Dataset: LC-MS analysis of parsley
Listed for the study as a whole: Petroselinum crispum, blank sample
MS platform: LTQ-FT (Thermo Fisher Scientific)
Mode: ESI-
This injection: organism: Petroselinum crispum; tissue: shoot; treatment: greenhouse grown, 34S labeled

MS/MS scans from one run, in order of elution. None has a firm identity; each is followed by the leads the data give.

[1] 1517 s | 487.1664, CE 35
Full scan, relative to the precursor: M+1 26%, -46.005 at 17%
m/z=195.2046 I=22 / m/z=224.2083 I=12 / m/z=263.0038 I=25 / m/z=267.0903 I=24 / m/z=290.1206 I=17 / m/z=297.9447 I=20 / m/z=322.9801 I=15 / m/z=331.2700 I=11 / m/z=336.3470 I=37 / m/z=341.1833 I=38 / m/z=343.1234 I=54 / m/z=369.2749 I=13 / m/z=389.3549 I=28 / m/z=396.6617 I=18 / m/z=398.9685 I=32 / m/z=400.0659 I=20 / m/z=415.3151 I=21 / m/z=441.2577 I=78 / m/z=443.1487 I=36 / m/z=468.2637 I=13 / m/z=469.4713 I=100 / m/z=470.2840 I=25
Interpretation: Best ion formula, uncertain: C18H31O15-. Some main peaks are unassigned, so the spectrum may be mixed.

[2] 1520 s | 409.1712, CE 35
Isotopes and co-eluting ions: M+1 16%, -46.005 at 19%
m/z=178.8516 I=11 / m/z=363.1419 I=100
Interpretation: Ion formula C17H29O11-; adduct and structure open. A better scan would help confirm this. Some main peaks are unassigned, so the spectrum may be mixed.

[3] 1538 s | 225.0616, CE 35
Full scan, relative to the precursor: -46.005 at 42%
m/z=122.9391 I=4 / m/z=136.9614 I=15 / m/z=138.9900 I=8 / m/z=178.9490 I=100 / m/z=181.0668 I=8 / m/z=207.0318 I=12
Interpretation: Best ion formula, uncertain: C7H13O8-. Some main peaks are unassigned, so the spectrum may be mixed.

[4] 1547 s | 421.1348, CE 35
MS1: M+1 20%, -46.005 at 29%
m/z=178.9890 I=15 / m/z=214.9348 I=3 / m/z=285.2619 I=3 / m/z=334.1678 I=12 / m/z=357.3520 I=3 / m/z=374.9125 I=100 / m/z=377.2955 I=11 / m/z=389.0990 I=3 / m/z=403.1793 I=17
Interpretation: Best ion formula, uncertain: C17H25O12-. A better scan would help confirm this. Some main peaks are unassigned, so the spectrum may be mixed.

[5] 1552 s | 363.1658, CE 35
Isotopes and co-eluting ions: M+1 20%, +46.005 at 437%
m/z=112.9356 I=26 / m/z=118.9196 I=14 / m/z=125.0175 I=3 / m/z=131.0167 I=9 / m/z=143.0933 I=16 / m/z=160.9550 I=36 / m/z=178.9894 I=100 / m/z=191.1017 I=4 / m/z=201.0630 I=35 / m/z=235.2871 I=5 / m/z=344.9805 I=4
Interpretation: Best ion formula, uncertain: C16H27O9-. This ion alone may not settle the call. Some main peaks are unassigned, so the spectrum may be mixed.

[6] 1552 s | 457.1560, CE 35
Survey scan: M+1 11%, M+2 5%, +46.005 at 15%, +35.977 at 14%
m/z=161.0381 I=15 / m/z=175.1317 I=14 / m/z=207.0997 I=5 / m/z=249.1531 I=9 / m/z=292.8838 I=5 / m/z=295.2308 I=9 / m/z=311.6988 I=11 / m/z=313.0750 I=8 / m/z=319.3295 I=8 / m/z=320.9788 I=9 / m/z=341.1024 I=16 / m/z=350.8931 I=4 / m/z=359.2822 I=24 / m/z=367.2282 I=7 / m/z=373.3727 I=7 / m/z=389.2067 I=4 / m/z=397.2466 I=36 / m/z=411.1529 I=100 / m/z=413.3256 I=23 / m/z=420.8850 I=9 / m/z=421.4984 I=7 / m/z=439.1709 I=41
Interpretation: Best ion formula, uncertain: C17H29O14-. Some main peaks are unassigned, so the spectrum may be mixed.

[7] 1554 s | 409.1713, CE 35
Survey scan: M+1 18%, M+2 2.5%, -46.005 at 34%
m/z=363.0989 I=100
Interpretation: Best ion formula, uncertain: C17H29O11-. A better scan would help confirm this. Some main peaks are unassigned, so the spectrum may be mixed.

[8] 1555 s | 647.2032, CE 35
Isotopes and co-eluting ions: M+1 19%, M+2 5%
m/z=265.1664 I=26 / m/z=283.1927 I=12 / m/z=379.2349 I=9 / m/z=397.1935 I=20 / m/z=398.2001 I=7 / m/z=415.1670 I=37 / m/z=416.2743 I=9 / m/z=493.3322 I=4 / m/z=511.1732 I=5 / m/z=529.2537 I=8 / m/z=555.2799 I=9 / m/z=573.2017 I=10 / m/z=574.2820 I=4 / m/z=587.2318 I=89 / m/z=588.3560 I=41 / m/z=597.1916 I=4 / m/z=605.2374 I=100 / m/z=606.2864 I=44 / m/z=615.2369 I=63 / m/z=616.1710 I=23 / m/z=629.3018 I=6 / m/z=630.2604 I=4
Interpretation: Best ion formula, uncertain: C24H39O20-. A better scan would help confirm this. Some main peaks are unassigned, so the spectrum may be mixed.

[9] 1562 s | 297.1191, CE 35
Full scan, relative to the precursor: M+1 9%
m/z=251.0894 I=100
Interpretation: Best ion formula, uncertain: C11H21O9-. A better scan would help confirm this. Some main peaks are unassigned, so the spectrum may be mixed.

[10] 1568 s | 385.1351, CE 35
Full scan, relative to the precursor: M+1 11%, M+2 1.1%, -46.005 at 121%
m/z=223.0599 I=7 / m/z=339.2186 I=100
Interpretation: Best ion formula, uncertain: C14H25O12-. A better scan would help confirm this. Some main peaks are unassigned, so the spectrum may be mixed.

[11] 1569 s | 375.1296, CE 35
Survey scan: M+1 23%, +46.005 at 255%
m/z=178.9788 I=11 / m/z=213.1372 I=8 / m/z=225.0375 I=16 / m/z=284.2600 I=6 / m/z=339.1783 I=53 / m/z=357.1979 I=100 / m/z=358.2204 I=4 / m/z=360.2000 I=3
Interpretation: Ion formula C16H23O10-; adduct and structure open. This ion alone may not settle the call. Some main peaks are unassigned, so the spectrum may be mixed.

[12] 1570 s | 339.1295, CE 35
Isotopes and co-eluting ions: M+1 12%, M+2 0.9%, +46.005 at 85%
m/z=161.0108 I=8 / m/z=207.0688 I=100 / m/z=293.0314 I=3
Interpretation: Best ion formula, uncertain: C13H23O10-. This ion alone may not settle the call. Some main peaks are unassigned, so the spectrum may be mixed.

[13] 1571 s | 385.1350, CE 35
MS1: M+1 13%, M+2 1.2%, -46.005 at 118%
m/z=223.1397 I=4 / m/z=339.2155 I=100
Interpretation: Best ion formula, uncertain: C14H25O12-. A better scan would help confirm this. Some main peaks are unassigned, so the spectrum may be mixed.

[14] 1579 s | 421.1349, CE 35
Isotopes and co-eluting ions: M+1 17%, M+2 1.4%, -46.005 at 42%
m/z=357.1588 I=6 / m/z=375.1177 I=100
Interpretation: Ion formula C17H25O12-; adduct and structure open. A better scan would help confirm this. Some main peaks are unassigned, so the spectrum may be mixed.

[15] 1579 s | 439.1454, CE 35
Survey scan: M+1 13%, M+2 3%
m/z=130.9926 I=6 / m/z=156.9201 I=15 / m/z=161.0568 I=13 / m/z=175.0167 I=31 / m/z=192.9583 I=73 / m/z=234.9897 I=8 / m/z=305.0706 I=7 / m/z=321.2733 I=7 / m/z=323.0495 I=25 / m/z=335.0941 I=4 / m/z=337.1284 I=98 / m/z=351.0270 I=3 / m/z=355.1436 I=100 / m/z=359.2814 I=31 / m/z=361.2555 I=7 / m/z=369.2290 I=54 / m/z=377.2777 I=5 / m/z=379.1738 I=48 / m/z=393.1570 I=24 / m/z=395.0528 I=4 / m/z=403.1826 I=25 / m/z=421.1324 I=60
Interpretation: Best ion formula, uncertain: C17H27O13-. A better scan would help confirm this. Some main peaks are unassigned, so the spectrum may be mixed.
